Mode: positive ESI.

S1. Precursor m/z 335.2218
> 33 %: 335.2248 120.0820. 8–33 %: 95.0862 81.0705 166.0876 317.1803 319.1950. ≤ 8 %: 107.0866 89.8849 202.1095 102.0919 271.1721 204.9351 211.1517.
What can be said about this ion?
Fragments with one fitting formula: 102.0919 C5H12NO+, 95.0862 C7H11+, 81.0705 C6H9+. Formula: undetermined. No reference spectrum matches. tR 3.8 min.

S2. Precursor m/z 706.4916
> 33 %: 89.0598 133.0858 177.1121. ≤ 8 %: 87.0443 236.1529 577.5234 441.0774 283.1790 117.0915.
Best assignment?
Likely formula C33H68O14 ([M+NH4]+, ion C33H72NO14+). tR 3.8 min.
Assigned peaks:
- m/z 87.0443 C4H7O2+
- m/z 89.0598 C4H9O2+
- m/z 117.0915 C6H13O2+
- m/z 133.0858 C6H13O3+
- m/z 177.1121 C8H17O4+
Possible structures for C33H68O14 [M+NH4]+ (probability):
- CCCCCCCOCCOCCOCCOCCOCCOCCOCCOCCOCCOCCOCCOCCOCCO (in silico) 20%
- other 80%

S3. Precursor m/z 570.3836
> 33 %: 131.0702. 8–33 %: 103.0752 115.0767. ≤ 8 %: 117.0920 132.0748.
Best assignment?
Fragments with one fitting formula: 131.0702 C6H11O3+, 103.0752 C5H11O2+. Formula: undetermined. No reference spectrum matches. tR 4.4 min.

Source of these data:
Sample origin: Zea mays with Bacillus subtilis
MS platform: Q-Exactive
Preparation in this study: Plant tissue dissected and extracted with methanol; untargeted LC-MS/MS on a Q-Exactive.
Material: corn plant tissue
Treatment: Bacillus subtilis inoculation
Extract: methanol
Study: Corn-Bacillus Interaction V
Accession: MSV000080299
